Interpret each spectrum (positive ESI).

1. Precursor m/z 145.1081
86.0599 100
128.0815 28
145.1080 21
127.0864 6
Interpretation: Likely 4-guanidinobutanamide, NC(=O)CCCN=C(N)N (C5H12N4O, [M+H]+). Likely class: Carboxylic acids and derivatives. Confidence 0.86. RT = 19 s.
Peaks: 145.1080 = precursor | 128.0815 = C5H10N3O+ loss of NH3 | 86.0599 = C4H8NO+ (piece *CCCC(N)=O)
Candidates for C5H12N4O [M+H]+, with the chance of each: 4-guanidinobutanamide, NC(=O)CCCN=C(N)N, p=0.86 | 4-(hydrazinylmethylideneamino)butanamide, NN=CNCCCC(N)=O, p=0.04 | none of these, p=0.10

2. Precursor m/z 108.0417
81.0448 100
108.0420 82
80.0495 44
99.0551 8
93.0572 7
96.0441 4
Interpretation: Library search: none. Formula: undetermined. RT = 21 s

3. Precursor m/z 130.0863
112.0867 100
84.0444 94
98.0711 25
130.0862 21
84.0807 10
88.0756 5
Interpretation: Ion C6H12NO2+, likely [M+H]+ of C6H11NO2; structure open. RT = 22 s

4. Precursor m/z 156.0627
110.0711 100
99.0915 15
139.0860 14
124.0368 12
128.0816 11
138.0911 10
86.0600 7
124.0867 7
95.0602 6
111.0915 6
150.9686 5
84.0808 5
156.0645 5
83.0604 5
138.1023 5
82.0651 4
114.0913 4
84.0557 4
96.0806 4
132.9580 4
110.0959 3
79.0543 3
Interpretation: Tentative composition C5H11NNaO3+. Another ion of the same compound would help confirm this. RT = 22 s

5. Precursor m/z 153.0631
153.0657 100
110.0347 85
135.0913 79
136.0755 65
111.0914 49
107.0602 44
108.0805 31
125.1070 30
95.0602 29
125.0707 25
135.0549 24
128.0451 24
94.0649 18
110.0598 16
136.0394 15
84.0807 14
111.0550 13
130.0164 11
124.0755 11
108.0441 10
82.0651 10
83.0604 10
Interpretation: Ion C7H9N2O2+, likely [M+H]+ of C7H8N2O2; structure open. RT = 23 s

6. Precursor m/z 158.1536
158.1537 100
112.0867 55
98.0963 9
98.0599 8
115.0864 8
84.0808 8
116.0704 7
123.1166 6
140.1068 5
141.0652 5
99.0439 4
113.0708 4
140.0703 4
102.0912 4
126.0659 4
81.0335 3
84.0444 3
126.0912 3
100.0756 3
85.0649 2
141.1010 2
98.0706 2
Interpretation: Tentative composition C9H20NO+. RT = 23 s

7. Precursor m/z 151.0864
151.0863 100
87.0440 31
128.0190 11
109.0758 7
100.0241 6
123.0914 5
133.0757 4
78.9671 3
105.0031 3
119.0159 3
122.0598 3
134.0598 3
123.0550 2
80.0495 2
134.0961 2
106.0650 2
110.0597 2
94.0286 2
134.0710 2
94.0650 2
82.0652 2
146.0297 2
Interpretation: Composition C8H11N2O+; not identified further. A better scan would help confirm this. RT = 24 s

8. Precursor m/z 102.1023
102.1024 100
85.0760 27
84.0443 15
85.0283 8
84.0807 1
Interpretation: Ion C4H12N3+, likely [M+H]+ of C4H11N3; structure open. Confidence 0.89. RT = 24 s.
Peaks: 102.1024 = precursor | 85.0760 = C4H9N2+ loss of NH3
Candidates for C4H11N3 [M+H]+, with the chance of each: 2-propylguanidine, CCCN=C(N)N, p=0.11 | none of these, p=0.89

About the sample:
Species: Homo sapiens
Mass spectrometer: Q Exactive
This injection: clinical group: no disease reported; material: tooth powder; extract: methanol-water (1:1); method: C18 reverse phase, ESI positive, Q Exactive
Study: phase2 1000 teeth
